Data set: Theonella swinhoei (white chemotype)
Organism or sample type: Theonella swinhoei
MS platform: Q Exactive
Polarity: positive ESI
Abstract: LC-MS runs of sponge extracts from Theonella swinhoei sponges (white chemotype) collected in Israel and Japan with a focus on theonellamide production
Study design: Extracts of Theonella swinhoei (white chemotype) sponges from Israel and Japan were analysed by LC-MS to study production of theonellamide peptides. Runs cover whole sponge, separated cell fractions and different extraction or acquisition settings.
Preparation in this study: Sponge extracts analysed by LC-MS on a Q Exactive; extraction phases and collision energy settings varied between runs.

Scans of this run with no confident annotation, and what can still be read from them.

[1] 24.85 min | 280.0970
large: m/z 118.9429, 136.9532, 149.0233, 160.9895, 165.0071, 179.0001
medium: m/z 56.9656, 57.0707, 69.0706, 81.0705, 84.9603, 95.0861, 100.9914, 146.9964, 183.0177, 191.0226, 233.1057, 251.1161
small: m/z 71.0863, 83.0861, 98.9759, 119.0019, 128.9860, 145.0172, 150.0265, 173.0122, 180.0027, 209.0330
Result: Fragments with one fitting formula: 95.0861 C7H11+, 83.0861 C6H11+, 81.0705 C6H9+, 71.0863 C5H11+, 69.0706 C5H9+, 57.0707 C4H9+.

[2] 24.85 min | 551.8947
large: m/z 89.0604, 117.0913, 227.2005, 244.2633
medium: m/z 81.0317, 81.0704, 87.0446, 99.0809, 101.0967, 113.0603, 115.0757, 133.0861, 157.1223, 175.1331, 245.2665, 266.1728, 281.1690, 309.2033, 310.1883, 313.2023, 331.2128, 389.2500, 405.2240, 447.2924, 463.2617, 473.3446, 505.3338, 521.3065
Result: Fragments with one fitting formula: 117.0913 C6H13O2+, 115.0757 C6H11O2+, 113.0603 C6H9O2+, 101.0967 C6H13O+, 99.0809 C6H11O+, 89.0604 C4H9O2+, 87.0446 C4H7O2+, 81.0704 C6H9+. Possible markers: 89.0604 (polyethylene glycol unit).

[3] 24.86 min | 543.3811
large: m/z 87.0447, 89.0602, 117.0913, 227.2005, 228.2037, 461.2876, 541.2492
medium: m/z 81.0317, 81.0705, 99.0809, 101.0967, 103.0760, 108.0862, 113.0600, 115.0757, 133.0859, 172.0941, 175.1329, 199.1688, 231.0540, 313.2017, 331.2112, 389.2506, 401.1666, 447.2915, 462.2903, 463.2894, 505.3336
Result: Fragments with one fitting formula: 117.0913 C6H13O2+, 115.0757 C6H11O2+, 113.0600 C6H9O2+, 103.0760 C5H11O2+, 101.0967 C6H13O+, 99.0809 C6H11O+, 89.0602 C4H9O2+, 87.0447 C4H7O2+, 81.0705 C6H9+. Possible markers: 89.0602 (polyethylene glycol unit).
